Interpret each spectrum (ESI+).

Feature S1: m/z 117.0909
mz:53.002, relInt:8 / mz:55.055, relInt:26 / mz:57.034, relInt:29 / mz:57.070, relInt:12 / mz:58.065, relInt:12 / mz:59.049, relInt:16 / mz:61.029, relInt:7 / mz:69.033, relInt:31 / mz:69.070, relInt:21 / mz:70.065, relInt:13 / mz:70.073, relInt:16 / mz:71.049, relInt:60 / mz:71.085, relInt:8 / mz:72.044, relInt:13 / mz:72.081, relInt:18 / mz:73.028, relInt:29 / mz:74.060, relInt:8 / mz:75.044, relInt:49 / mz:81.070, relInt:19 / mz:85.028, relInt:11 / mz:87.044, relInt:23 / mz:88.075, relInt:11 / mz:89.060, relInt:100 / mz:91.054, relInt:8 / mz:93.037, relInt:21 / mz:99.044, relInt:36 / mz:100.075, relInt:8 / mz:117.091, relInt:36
Mass differences fit C2H4 to 89.060, 2 H2O to 81.070, C3H6 to 75.044, C2H6O to 71.049. By mass alone: 89.060 C4H9O2+, 88.075 C4H10NO+, 87.044 C4H7O2+, 75.044 C3H7O2+, 74.060 C3H8NO+, 73.028 C3H5O2+, 72.081 C4H10N+, 72.044 C3H6NO+, 71.085 C5H11+, 71.049 C4H7O+, 70.065 C4H8N+, 69.070 C5H9+, 61.029 C2H5O2+, 59.049 C3H7O+, 58.065 C3H8N+, 57.070 C4H9+, 57.034 C3H5O+, 55.055 C4H7+. Possible markers: 89.060 (polyethylene glycol unit). Elutes at 0.1 min.

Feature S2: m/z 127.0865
mz:55.055, relInt:3 / mz:56.050, relInt:9, ion:C3H6N+ / mz:58.065, relInt:100, ion:C3H8N+ / mz:60.045, relInt:3 / mz:68.049, relInt:6, ion:C4H6N+ / mz:69.070, relInt:3 / mz:70.065, relInt:6, ion:C4H8N+ / mz:71.060, relInt:4 / mz:72.081, relInt:8, ion:C4H10N+ / mz:81.070, relInt:6 / mz:82.065, relInt:8, ion:C5H8N+ / mz:83.060, relInt:4 / mz:83.085, relInt:3 / mz:84.081, relInt:3 / mz:84.960, relInt:20 / mz:85.076, relInt:16, ion:C4H9N2+ / mz:86.060, relInt:3 / mz:86.096, relInt:6 / mz:97.076, relInt:4 / mz:99.091, relInt:5, ion:C5H11N2+ / mz:100.024, relInt:5 / mz:100.076, relInt:45, ion:C5H10NO+ / mz:102.970, relInt:3 / mz:105.003, relInt:3 / mz:109.028, relInt:6 / mz:109.076, relInt:7, ion:C6H9N2+ / mz:110.096, relInt:4 / mz:127.086, relInt:25, ion:C6H11N2O+ (precursor)
C6H11N2O+; most likely C6H10N2O as [M+H]+. No structure assigned. (p = 0.83). Elutes at 0.2 min.

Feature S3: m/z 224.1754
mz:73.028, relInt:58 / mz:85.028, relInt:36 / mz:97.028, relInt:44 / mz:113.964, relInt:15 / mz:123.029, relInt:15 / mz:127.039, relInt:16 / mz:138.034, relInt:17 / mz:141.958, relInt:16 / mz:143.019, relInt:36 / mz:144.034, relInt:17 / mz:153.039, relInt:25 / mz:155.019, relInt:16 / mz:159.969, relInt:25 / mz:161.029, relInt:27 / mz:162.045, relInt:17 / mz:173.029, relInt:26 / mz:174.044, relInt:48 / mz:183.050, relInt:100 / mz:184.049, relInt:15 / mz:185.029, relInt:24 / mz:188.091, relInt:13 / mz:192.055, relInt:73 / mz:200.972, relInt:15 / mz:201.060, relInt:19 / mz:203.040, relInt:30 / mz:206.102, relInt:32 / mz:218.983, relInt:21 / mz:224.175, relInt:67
Not annotated. Elutes at 0.2 min.

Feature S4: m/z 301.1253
mz:60.045, relInt:1 / mz:70.065, relInt:1 / mz:81.070, relInt:1, ion:C6H9+ / mz:85.028, relInt:1, ion:C4H5O2+ / mz:86.096, relInt:1 / mz:87.044, relInt:5, ion:C4H7O2+ / mz:89.060, relInt:4, ion:C4H9O2+ / mz:95.049, relInt:1, ion:C6H7O+ / mz:95.085, relInt:1, ion:C7H11+ / mz:97.065, relInt:1, ion:C6H9O+ / mz:99.044, relInt:2, ion:C5H7O2+ / mz:102.091, relInt:14 / mz:109.065, relInt:1, ion:C7H9O+ / mz:123.080, relInt:1, ion:C8H11O+ / mz:123.117, relInt:4, ion:C9H15+ / mz:127.075, relInt:1, ion:C7H11O2+ / mz:133.086, relInt:3, ion:C6H13O3+ / mz:139.039, relInt:2, ion:C7H7O3+ / mz:151.039, relInt:2, ion:C8H7O3+ / mz:153.091, relInt:1, ion:C9H13O2+ / mz:167.070, relInt:1, ion:C9H11O3+ / mz:181.050, relInt:3, ion:C9H9O4+ / mz:202.108, relInt:2 / mz:205.049, relInt:1 / mz:255.048, relInt:2 / mz:268.070, relInt:1 / mz:283.170, relInt:2 / mz:301.126, relInt:100, ion:C12H22NaO7+ (precursor)
Best ion formula, uncertain: C12H22NaO7+. This ion alone may not settle the call. (p = 0.67). Elutes at 0.6 min.

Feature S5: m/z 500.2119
mz:137.060, relInt:100, ion:C8H9O2+ / mz:138.063, relInt:3 / mz:140.068, relInt:16
Tentatively COc1cc(C(CO)C(O)c2ccc(OC3OC(CO)C(O)C(O)C3O)c(OC)c2)ccc1O or a related isomer (C23H30O11, [M+NH4]+). (p = 0.50). Elutes at 0.7 min.
Candidates for C23H30O11 [M+NH4]+, with the chance of each: Hovetrichoside A, COc1cc(C(CO)C(OC2OC(CO)C(O)C(O)C2O)c2ccc(O)c(OC)c2)ccc1O (0.12); COc1cc(C(CO)C(O)c2ccc(OC3OC(CO)C(O)C(O)C3O)c(OC)c2)ccc1O (0.11); something else (0.77)

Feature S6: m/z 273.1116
mz:72.081, relInt:7 / mz:87.044, relInt:32, ion:C4H7O2+ / mz:95.049, relInt:12, ion:C6H7O+ / mz:100.112, relInt:15 / mz:107.049, relInt:15, ion:C7H7O+ / mz:114.091, relInt:7 / mz:121.065, relInt:15, ion:C8H9O+ / mz:123.044, relInt:54, ion:C7H7O2+ / mz:135.044, relInt:10, ion:C8H7O2+ / mz:137.059, relInt:40, ion:C8H9O2+ / mz:149.059, relInt:63, ion:C9H9O2+ / mz:151.075, relInt:36, ion:C9H11O2+ / mz:153.069, relInt:16, ion:C12H9+ / mz:181.064, relInt:63, ion:C13H9O+ / mz:193.086, relInt:7, ion:C11H13O3+ / mz:195.080, relInt:13, ion:C14H11O+ / mz:208.955, relInt:30 / mz:209.060, relInt:21, ion:C14H9O2+ / mz:209.164, relInt:15 / mz:213.091, relInt:78, ion:C14H13O2+ / mz:221.080, relInt:10, ion:C12H13O4+ / mz:227.175, relInt:100 / mz:228.178, relInt:22 / mz:228.980, relInt:28 / mz:237.111, relInt:7 / mz:241.085, relInt:92, ion:C15H13O3+ / mz:242.091, relInt:15 / mz:273.109, relInt:38, ion:C16H17O4+ (precursor)
C16H17O4+; most likely C16H16O4 as [M+H]+. No structure assigned. (p = 0.94). Elutes at 1.0 min.
Candidates for C16H16O4 [M+H]+, with the chance of each: COc1cc(C=Cc2cccc(OC)c2O)ccc1O (0.07); 3,3'-dimethoxystilbene-4,4'-diol, COc1cc(C=Cc2ccc(O)c(OC)c2)ccc1O (0.06); something else (0.87)

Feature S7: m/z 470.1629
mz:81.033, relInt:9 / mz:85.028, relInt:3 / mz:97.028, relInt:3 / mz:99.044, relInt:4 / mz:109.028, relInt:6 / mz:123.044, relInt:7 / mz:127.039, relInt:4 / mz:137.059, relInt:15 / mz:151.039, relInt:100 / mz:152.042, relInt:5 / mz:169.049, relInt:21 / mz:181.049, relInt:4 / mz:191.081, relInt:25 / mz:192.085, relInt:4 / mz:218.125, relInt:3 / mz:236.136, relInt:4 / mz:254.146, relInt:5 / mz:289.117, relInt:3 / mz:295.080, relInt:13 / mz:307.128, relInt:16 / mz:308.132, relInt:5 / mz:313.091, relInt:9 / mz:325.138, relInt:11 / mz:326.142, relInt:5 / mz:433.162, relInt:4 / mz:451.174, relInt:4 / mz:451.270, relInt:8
By mass alone: 169.049 C8H9O4+, 123.044 C7H7O2+, 109.028 C6H5O2+, 81.033 C5H5O+. Elutes at 3.2 min.

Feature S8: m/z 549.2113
mz:89.060, relInt:29 / mz:107.049, relInt:16, ion:C7H7O+ / mz:109.065, relInt:13, ion:C7H9O+ / mz:111.044, relInt:14, ion:C6H7O2+ / mz:119.049, relInt:17, ion:C8H7O+ / mz:125.060, relInt:17, ion:C7H9O2+ / mz:133.086, relInt:17 / mz:137.060, relInt:28, ion:C8H9O2+ / mz:149.060, relInt:15, ion:C9H9O2+ / mz:151.075, relInt:21, ion:C9H11O2+ / mz:153.054, relInt:100, ion:C8H9O3+ / mz:161.059, relInt:18, ion:C10H9O2+ / mz:167.070, relInt:53, ion:C9H11O3+ / mz:174.067, relInt:28, ion:C11H10O2+• / mz:181.049, relInt:51, ion:C9H9O4+ / mz:187.075, relInt:12, ion:C12H11O2+ / mz:209.081, relInt:19, ion:C11H13O4+ / mz:216.078, relInt:16, ion:C13H12O3+• / mz:229.086, relInt:13, ion:C14H13O3+ / mz:251.107, relInt:16, ion:C17H15O2+ / mz:264.078, relInt:15, ion:C17H12O3+• / mz:279.099, relInt:15 / mz:307.096, relInt:70, ion:C19H15O4+ / mz:339.122, relInt:76, ion:C20H19O5+ / mz:340.129, relInt:33 / mz:478.160, relInt:13, ion:C27H26O8+• / mz:491.264, relInt:19 / mz:531.288, relInt:13
Best ion formula, uncertain: C31H33O9+. (p = 0.74). Elutes at 4.0 min.

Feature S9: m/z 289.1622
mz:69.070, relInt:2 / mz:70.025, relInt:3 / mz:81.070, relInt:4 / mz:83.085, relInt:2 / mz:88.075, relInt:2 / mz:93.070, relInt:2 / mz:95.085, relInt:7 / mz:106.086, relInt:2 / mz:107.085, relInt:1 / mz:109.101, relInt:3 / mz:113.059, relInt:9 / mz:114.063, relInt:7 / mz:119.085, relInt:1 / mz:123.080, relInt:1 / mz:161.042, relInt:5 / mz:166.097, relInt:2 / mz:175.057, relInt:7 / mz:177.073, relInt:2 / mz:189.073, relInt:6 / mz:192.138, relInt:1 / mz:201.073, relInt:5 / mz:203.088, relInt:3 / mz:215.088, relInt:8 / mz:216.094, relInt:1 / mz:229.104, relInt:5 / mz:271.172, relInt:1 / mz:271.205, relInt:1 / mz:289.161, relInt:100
By mass alone: 166.097 C8H12N3O+, 123.080 C8H11O+, 119.085 C9H11+, 109.101 C8H13+, 107.085 C8H11+, 106.086 C4H12NO2+, 95.085 C7H11+, 93.070 C7H9+, 88.075 C4H10NO+, 83.085 C6H11+, 81.070 C6H9+, 69.070 C5H9+. Tentative formulas, best first: C10H21N6O4+ (score 0.40, explains 89%). Elutes at 6.3 min.

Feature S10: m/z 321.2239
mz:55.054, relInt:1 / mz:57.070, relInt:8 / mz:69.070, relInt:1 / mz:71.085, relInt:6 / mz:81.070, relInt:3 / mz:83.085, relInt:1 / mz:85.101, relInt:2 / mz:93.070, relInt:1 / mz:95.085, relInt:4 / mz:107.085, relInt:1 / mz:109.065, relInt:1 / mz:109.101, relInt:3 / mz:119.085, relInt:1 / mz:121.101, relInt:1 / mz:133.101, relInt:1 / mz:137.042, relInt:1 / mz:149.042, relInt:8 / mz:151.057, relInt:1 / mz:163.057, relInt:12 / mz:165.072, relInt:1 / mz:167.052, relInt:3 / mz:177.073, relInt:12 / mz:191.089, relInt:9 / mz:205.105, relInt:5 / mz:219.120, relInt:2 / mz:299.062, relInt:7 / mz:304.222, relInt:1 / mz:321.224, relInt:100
By mass alone: 133.101 C10H13+, 121.101 C9H13+, 119.085 C9H11+, 109.101 C8H13+, 109.065 C7H9O+, 107.085 C8H11+, 95.085 C7H11+, 93.070 C7H9+, 85.101 C6H13+, 83.085 C6H11+, 81.070 C6H9+, 71.085 C5H11+, 69.070 C5H9+, 57.070 C4H9+, 55.054 C4H7+. Elutes at 7.7 min.

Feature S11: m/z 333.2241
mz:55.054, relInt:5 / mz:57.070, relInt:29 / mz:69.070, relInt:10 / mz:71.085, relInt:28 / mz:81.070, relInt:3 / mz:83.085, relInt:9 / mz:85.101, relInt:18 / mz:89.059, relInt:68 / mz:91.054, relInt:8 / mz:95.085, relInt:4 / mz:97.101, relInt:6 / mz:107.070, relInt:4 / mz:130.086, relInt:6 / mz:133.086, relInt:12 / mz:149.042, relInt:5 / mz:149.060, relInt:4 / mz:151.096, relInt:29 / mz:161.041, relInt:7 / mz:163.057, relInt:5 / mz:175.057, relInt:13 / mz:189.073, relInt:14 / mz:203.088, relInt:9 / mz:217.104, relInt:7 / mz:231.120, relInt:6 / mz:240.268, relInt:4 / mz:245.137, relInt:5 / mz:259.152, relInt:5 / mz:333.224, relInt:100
By mass alone: 151.096 C6H15O4+, 133.086 C6H13O3+, 130.086 C6H12NO2+, 107.070 C4H11O3+, 97.101 C7H13+, 95.085 C7H11+, 91.054 C7H7+, 89.059 C4H9O2+, 85.101 C6H13+, 83.085 C6H11+, 81.070 C6H9+, 71.085 C5H11+, 69.070 C5H9+, 57.070 C4H9+, 55.054 C4H7+. Possible markers: 133.086 (polyethylene glycol unit), 89.059 (polyethylene glycol unit). Elutes at 7.8 min.

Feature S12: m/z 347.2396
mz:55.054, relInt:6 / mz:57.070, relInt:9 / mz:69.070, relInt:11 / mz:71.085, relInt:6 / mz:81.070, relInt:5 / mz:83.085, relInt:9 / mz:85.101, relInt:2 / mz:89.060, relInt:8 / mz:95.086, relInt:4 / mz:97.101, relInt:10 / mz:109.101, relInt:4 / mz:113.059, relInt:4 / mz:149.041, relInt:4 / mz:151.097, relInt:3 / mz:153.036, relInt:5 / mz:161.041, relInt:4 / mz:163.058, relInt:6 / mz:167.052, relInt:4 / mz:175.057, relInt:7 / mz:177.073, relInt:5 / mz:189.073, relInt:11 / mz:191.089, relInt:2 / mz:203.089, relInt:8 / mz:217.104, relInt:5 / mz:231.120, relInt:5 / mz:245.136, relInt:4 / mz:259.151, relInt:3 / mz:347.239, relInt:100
Tentative formulas, best first: C22H35OS+ (score 0.55, explains 89%). Under C22H35OS+: assigned ions: 259.151 C17H23S+, 245.136 C16H21S+, 231.120 C15H19S+, 217.104 C14H17S+, 203.089 C13H15S+, 191.089 C12H15S+, 189.073 C12H13S+, 177.073 C11H13S+, 175.057 C11H11S+, 167.052 C9H11OS+, 163.058 C10H11S+, 161.041 C10H9S+, 153.036 C8H9OS+, 149.041 C9H9S+, 109.101 C8H13+, 97.101 C7H13+, 95.086 C7H11+, 85.101 C6H13+, 83.085 C6H11+, 81.070 C6H9+, 71.085 C5H11+, 69.070 C5H9+, 57.070 C4H9+, 55.054 C4H7+. Elutes at 7.9 min.

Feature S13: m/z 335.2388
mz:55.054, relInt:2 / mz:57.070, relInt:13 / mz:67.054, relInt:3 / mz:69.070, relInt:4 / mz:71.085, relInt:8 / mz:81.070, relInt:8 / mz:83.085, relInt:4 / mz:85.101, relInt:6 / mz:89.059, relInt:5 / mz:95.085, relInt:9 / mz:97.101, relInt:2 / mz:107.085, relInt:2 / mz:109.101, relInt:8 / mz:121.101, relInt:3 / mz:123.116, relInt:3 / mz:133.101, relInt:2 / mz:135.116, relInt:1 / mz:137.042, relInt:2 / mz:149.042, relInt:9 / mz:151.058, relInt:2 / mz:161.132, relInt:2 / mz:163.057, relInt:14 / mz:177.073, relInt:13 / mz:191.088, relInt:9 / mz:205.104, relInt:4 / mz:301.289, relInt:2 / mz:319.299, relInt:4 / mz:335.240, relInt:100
By mass alone: 161.132 C12H17+, 135.116 C10H15+, 133.101 C10H13+, 123.116 C9H15+, 121.101 C9H13+, 109.101 C8H13+, 107.085 C8H11+, 97.101 C7H13+, 95.085 C7H11+, 89.059 C4H9O2+, 85.101 C6H13+, 83.085 C6H11+, 81.070 C6H9+, 71.085 C5H11+, 69.070 C5H9+, 67.054 C5H7+, 57.070 C4H9+, 55.054 C4H7+. Possible markers: 89.059 (polyethylene glycol unit). Elutes at 8.1 min.

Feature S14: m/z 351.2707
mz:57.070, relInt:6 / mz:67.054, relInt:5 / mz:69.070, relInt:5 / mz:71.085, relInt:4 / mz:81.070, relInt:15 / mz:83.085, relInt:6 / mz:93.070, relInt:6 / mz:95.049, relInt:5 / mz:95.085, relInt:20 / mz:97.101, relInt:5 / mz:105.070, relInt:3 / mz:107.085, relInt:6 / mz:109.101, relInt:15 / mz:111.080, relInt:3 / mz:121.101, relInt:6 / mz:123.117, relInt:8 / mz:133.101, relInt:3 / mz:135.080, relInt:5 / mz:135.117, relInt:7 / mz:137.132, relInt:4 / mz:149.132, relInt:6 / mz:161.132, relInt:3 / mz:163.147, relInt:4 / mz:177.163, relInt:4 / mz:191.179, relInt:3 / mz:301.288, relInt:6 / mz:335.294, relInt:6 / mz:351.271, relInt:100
By mass alone: 163.147 C12H19+, 161.132 C12H17+, 149.132 C11H17+, 137.132 C10H17+, 135.117 C10H15+, 135.080 C9H11O+, 133.101 C10H13+, 123.117 C9H15+, 121.101 C9H13+, 111.080 C7H11O+, 109.101 C8H13+, 107.085 C8H11+, 105.070 C8H9+, 97.101 C7H13+, 95.085 C7H11+, 95.049 C6H7O+, 93.070 C7H9+, 83.085 C6H11+, 81.070 C6H9+, 71.085 C5H11+, 69.070 C5H9+, 67.054 C5H7+, 57.070 C4H9+. Tentative formulas, best first: C22H39OS+ (score 0.36, explains 95%). Elutes at 8.3 min.

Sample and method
Source given for the study: built environment
Instrument: Q Exactive
Setting: office building
Extract: 50% ethanol
Material: cloth surface swab
Method: C18 positive ESI Q Exactive Plus
Surface location: floor_by_exit
Project: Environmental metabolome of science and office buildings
